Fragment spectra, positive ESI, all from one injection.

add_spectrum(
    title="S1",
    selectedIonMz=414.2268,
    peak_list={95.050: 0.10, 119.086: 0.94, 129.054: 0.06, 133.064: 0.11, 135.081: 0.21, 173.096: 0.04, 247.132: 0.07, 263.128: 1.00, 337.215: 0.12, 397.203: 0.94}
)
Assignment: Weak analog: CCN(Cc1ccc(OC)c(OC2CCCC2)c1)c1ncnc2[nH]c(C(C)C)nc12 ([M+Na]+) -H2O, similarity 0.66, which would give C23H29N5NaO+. Candidate ion formulas, none certain: C17H37NO8P+ (92% of fragment height); C22H33NNaO5+ (98% of fragment height). Assuming C17H37NO8P+: peaks explained: 397.203 C17H34O8P+, 337.215 C16H34O5P+, 263.128 C15H19O4+, 247.132 C15H19O3+, 135.081 C9H11O+, 133.064 C9H9O+, 129.054 C6H9O3+, 119.086 C9H11+, 95.050 C6H7O+. Retention time: 1.0 min.

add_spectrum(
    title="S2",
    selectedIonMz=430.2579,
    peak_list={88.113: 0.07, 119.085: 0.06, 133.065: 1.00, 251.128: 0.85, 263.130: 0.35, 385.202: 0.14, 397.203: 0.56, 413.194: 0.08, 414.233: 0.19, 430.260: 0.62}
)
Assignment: Mass differences fit C2H7N to 385.202. Small ions: 88.113 C5H14N+. Retention time: 1.0 min.

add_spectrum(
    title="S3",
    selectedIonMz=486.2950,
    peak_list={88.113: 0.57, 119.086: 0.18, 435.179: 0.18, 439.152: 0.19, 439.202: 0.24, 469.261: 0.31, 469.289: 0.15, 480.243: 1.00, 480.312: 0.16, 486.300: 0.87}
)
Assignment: Small ions: 119.086 C9H11+, 88.113 C5H14N+. Retention time: 1.0 min.

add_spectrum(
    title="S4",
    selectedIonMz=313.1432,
    peak_list={65.038: 0.02, 91.055: (0.64, "C7H7+"), 121.030: 0.04, 145.107: 0.02, 149.023: (1.00, "C8H5O3+"), 159.085: 0.03, 185.130: 0.03, 205.088: 0.23, 296.192: 0.02, 313.145: (0.08, "precursor")}
)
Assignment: Likely Benzyl butyl phthalate, CCCCOC(=O)c1ccccc1C(=O)OCc1ccccc1 or a close isomer (C19H20O4, [M+H]+). Likely class: Benzene and substituted derivatives. Estimated probability 0.81. Retention time: 1.0 min.
Possible structures for C19H20O4 [M+H]+ (probability): Benzyl butyl phthalate, CCCCOC(=O)c1ccccc1C(=O)OCc1ccccc1: 0.45 | other: 0.55

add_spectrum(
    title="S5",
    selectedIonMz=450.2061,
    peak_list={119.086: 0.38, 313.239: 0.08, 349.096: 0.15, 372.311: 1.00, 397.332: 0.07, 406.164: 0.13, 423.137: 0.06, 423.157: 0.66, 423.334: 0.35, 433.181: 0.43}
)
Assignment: Mass differences fit NH3 to 433.181. Small ions: 119.086 C9H11+. Retention time: 1.0 min.

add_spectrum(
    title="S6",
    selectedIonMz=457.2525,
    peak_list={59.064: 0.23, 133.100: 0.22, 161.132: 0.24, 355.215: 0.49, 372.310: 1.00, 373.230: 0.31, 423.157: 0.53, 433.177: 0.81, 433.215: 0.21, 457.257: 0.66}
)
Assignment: Unknown. Retention time: 1.1 min.

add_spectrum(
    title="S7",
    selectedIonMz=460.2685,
    peak_list={119.086: (0.71, "C9H11+"), 133.064: (0.04, "C9H9O+"), 135.080: (0.24, "C9H11O+"), 147.065: 0.03, 281.138: (0.11, "C15H21O5+"), 372.312: 0.03, 397.204: 0.03, 415.211: (0.81, "C24H31O6+"), 425.230: 0.03, 460.270: (1.00, "precursor")}
)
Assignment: Tentative composition C26H38NO6+. Estimated probability 0.59. Retention time: 1.1 min.

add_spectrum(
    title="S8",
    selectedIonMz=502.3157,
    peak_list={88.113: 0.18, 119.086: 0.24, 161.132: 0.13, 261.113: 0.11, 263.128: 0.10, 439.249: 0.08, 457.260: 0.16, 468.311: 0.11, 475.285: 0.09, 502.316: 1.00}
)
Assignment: Candidate ion formulas, none certain: C29H44NO6+ (73% of fragment height); C22H49NO9P+ (77% of fragment height); C27H45NNaO6+ (81% of fragment height). Assuming C29H44NO6+: fragment formulas: 457.260 C27H37O6+, 439.249 C27H35O5+, 263.128 C15H19O4+, 261.113 C15H17O4+, 161.132 C12H17+, 119.086 C9H11+, 88.113 C5H14N+. Mass differences fit C2H7N to 457.260. Retention time: 1.1 min.

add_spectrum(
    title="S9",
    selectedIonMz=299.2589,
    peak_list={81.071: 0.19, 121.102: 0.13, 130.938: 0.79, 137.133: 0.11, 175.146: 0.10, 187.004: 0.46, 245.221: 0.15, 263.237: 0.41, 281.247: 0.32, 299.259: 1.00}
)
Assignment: C18H35O3+; most likely C18H34O3 as [M+H]+. No structure assigned. Retention time: 1.1 min.

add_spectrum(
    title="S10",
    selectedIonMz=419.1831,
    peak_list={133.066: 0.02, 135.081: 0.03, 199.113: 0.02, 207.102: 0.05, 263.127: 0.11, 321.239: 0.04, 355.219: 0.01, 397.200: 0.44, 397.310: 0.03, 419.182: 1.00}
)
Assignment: Tentative composition C24H28NaO5+. Retention time: 1.1 min.

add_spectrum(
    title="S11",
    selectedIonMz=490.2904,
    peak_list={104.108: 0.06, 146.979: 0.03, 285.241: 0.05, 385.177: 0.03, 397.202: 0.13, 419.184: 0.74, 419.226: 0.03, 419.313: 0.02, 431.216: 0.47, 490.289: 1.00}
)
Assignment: Tentative composition C22H46NNaO7P+. Retention time: 1.1 min.

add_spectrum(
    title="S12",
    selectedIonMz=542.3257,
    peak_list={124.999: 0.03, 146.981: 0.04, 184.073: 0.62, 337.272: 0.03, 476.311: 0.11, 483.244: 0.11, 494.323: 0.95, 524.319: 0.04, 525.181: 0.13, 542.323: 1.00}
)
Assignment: Tentative composition C28H49NO7P+. Retention time: 1.1 min.

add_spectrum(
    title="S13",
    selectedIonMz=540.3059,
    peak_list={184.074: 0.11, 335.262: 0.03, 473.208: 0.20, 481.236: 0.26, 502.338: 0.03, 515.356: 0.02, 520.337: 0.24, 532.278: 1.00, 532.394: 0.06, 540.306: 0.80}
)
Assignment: Tentative composition C26H48NNaO7P+. Some main peaks are unassigned, so the spectrum may be mixed. Retention time: 1.1 min.

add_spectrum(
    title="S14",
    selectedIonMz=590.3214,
    peak_list={104.107: (0.02, "C5H14NO+"), 146.981: (0.04, "C2H5NaO4P+"), 385.274: 0.02, 407.256: 0.05, 507.249: 0.02, 523.223: 0.07, 531.248: (0.35, "C27H41NaO7P+"), 566.321: 0.04, 582.295: 0.20, 590.322: (1.00, "precursor")}
)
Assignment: A weak lead: LPC 22:6, C30H50NO7P, [M+Na]+. Estimated probability 0.57. Retention time: 1.2 min.

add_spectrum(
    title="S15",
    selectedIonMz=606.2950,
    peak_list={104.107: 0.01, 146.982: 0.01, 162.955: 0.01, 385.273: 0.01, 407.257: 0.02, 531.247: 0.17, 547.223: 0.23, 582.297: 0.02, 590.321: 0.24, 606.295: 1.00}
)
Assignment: Mass differences fit C3H9N to 547.223. Small ions: 104.107 C5H14NO+. Retention time: 1.2 min.

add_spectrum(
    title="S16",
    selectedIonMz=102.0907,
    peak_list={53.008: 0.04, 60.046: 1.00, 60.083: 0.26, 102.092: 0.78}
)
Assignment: Tentative composition C5H12NO+. Retention time: 1.2 min.

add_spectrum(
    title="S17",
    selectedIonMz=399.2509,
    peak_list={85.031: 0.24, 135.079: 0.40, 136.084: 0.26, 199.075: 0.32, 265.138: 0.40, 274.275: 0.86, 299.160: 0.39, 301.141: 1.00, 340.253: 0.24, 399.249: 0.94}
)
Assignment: Composition C18H40O7P+; not identified further. This scan alone may not settle the call. Retention time: 1.2 min.

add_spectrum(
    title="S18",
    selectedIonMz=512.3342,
    peak_list={104.107: (0.06, "C5H14NO+"), 184.072: 0.25, 327.202: 0.05, 399.337: 0.03, 442.352: 0.08, 467.356: 0.06, 484.332: 0.03, 484.388: 0.22, 494.326: (0.08, "C24H49NO7P+"), 512.333: (1.00, "precursor")}
)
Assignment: A weak lead: LPC 16:0;O, C24H50NO8P, [M+H]+. Estimated probability 0.50. Retention time: 1.2 min.

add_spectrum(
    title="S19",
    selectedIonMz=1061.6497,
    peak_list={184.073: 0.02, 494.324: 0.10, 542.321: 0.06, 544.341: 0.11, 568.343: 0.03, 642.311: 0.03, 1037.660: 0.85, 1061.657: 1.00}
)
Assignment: Tentative composition C52H100N2NaO14P2+. This ion alone may not settle the call. Estimated probability 0.59. Retention time: 1.2 min.

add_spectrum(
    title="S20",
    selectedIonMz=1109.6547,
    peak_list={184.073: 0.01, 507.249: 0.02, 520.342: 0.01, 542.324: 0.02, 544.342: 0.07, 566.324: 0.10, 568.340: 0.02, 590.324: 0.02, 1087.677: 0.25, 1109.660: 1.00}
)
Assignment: Composition C56H100N2NaO14P2+; not identified further. This ion alone may not settle the call. Retention time: 1.2 min.

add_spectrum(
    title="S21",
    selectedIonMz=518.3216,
    peak_list={104.108: (0.02, "C5H14NO+"), 146.982: (0.07, "C2H5NaO4P+"), 313.275: (0.11, "C19H37O3+"), 459.250: (0.49, "C21H41NaO7P+"), 508.338: 0.02, 518.322: (1.00, "precursor")}
)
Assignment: A weak lead: LPC 16:0, C24H50NO7P, [M+Na]+. Estimated probability 0.63. Retention time: 1.5 min.

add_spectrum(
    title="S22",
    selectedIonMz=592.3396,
    peak_list={104.107: (0.02, "C5H14NO+"), 146.981: (0.03, "C2H5NaO4P+"), 184.073: 0.09, 387.289: 0.02, 409.271: 0.04, 528.343: 0.03, 533.264: (0.38, "C27H43NaO7P+"), 546.355: 0.15, 590.448: 0.01, 592.338: (1.00, "precursor")}
)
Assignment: A weak lead: LPC 22:5, C30H52NO7P, [M+Na]+. Estimated probability 0.63. Retention time: 1.5 min.

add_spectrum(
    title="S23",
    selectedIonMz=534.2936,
    peak_list={86.097: 0.01, 104.107: (0.04, "C5H14NO+"), 124.999: 0.01, 184.073: 0.12, 475.221: (0.18, "C21H41KO7P+"), 504.346: 0.01, 522.354: 0.10, 532.584: 0.01, 534.296: (1.00, "precursor")}
)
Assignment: C24H50KNO7P+; most likely C24H50NO7P as [M+K]+. No structure assigned. Likely class: Glycerophospholipids. Estimated probability 0.78. Retention time: 1.6 min.

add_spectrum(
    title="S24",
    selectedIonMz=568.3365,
    peak_list={104.107: (0.03, "C5H14NO+"), 146.981: 0.02, 184.073: 0.08, 363.291: 0.01, 475.221: 0.11, 509.264: (0.27, "C25H43NaO7P+"), 534.294: 0.45, 550.331: (0.02, "C28H50NNaO6P+"), 568.338: (1.00, "precursor")}
)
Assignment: A weak lead: LPC 20:3, C28H52NO7P, [M+Na]+. Estimated probability 0.69. Retention time: 1.6 min.

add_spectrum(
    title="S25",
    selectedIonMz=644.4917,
    peak_list={89.060: (0.02, "C4H9O2+"), 133.085: (0.06, "C6H13O3+"), 177.111: (0.04, "C8H17O4+"), 221.138: (0.01, "C10H21O5+"), 371.226: 0.01, 415.253: (0.04, "C18H39O10+"), 459.280: (0.22, "C20H43O11+"), 600.467: 0.12, 627.467: (0.02, "C32H67O11+"), 644.495: (1.00, "precursor")}
)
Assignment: C32H70NO11+; most likely C32H66O11 as [M+NH4]+. No structure assigned. Estimated probability 0.80. Retention time: 1.6 min.
Possible structures for C32H66O11 [M+NH4]+ (probability): CCCCCCCCCCCCOCCOCCOCCOCCOCCOCCOCCOCCOCCOCCO: 0.49 | other: 0.51

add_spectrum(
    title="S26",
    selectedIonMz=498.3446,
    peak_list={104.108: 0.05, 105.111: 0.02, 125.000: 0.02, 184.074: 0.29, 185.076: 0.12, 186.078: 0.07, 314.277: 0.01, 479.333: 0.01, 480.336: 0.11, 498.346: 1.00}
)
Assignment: Mass differences fit H2O to 480.336. Small ions: 104.108 C5H14NO+. Possible markers: 104.108 (choline). Retention time: 1.6 min.

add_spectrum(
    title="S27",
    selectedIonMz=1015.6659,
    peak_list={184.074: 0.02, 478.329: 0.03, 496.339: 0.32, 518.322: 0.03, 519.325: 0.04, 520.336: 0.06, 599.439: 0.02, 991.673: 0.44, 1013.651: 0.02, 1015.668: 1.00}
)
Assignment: Tentative composition C48H100N2NaO14P2+. The selected precursor is its M+2 isotope peak. Retention time: 1.6 min.

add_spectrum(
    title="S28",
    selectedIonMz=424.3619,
    peak_list={89.060: 0.12, 133.086: 0.21, 151.097: 0.03, 177.112: 0.06, 195.122: 0.03, 239.149: (1.00, "C10H23O6+"), 407.337: (0.38, "C22H47O6+"), 424.364: (0.64, "precursor")}
)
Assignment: Likely Laureth-5, CCCCCCCCCCCCOCCOCCOCCOCCOCCO or a close isomer (C22H46O6, [M+NH4]+). Estimated probability 0.78. Retention time: 1.8 min.
Possible structures for C22H46O6 [M+NH4]+ (probability): Laureth-5, CCCCCCCCCCCCOCCOCCOCCOCCOCCO: 0.78 | CCCCCCCCCCC(C)OCCOCCOCCOCCOCCO: 0.04 | other: 0.18

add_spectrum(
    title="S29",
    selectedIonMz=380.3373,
    peak_list={89.061: 0.13, 133.086: 0.18, 151.096: 0.04, 177.112: 0.05, 195.123: (1.00, "C8H19O5+"), 320.198: 0.03, 338.210: 0.10, 363.312: (0.50, "C20H43O5+"), 380.338: (0.22, "precursor")}
)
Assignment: Likely 3,6,9,12-Tetraoxatetracosan-1-ol, CCCCCCCCCCCCOCCOCCOCCOCCO or a close isomer (C20H42O5, [M+NH4]+). Estimated probability 0.79. Retention time: 1.8 min.
Possible structures for C20H42O5 [M+NH4]+ (probability): 3,6,9,12-Tetraoxatetracosan-1-ol, CCCCCCCCCCCCOCCOCCOCCOCCO: 0.79 | 2-[2-[2-[2-(3-methylundecoxy)ethoxy]ethoxy]ethoxy]ethanol, CCCCCCCCC(C)CCOCCOCCOCCOCCO: 0.04 | other: 0.17

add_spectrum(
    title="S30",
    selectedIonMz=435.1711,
    peak_list={117.009: 0.07, 147.021: (0.06, "C5H8O3P+"), 165.031: (0.20, "C5H10O4P+"), 183.042: 0.24, 229.003: (0.59, "C5H11O6P2+"), 319.195: 0.08, 337.207: 0.42, 379.107: (0.11, "C15H25O7P2+"), 379.254: 0.06, 435.171: (1.00, "precursor")}
)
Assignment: C19H33O7P2+; most likely C19H32O7P2 as [M+H]+. No structure assigned. This scan alone may not settle the call. Estimated probability 0.76. Retention time: 1.9 min.
Possible structures for C19H32O7P2 [M+H]+ (probability): CC(C)(C)c1ccc(OP2OCC(CO)(COP(O)O)CO2)c(C(C)(C)C)c1 (in silico): 0.13 | other: 0.87

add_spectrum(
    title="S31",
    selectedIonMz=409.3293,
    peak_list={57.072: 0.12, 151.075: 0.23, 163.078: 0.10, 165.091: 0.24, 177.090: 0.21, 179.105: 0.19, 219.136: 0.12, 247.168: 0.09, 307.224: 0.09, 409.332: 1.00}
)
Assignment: Tentative composition C25H45O4+. This scan alone may not settle the call. Retention time: 2.0 min.

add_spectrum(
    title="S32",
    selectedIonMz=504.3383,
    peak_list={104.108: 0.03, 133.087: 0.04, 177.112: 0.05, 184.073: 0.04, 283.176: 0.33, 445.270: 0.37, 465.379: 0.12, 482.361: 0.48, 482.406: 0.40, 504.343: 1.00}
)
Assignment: Tentative composition C24H52NNaO6P+. Retention time: 2.0 min.

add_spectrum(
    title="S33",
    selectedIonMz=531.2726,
    peak_list={119.086: (0.48, "C9H11+"), 133.065: (0.10, "C9H9O+"), 239.149: (0.04, "C10H23O6+"), 263.129: (0.04, "C15H19O4+"), 307.118: (0.04, "C16H19O6+"), 397.202: (0.07, "C24H29O5+"), 411.182: (0.05, "C24H27O6+"), 421.353: 0.03, 438.379: 0.04, 531.277: (1.00, "precursor")}
)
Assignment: Tentative composition C33H39O6+. This ion alone may not settle the call. Estimated probability 0.74. Retention time: 2.1 min.

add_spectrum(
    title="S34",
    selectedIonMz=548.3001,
    peak_list={119.087: (0.50, "C9H11+"), 133.066: (0.12, "C9H9O+"), 235.149: 0.03, 243.102: 0.02, 263.129: (0.18, "C15H19O4+"), 307.119: (0.06, "C16H19O6+"), 397.203: (0.17, "C24H29O5+"), 411.182: (0.09, "C24H27O6+"), 531.276: (1.00, "C33H39O6+"), 548.304: (0.23, "precursor")}
)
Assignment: C33H42NO6+; most likely C33H38O6 as [M+NH4]+. No structure assigned. Estimated probability 0.90. Retention time: 2.1 min.

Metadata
Sample origin: Mus musculus
Treatment: maternal Mediterranean high-fat diet, no BPA
Material: plasma
Time: 10 months
Title: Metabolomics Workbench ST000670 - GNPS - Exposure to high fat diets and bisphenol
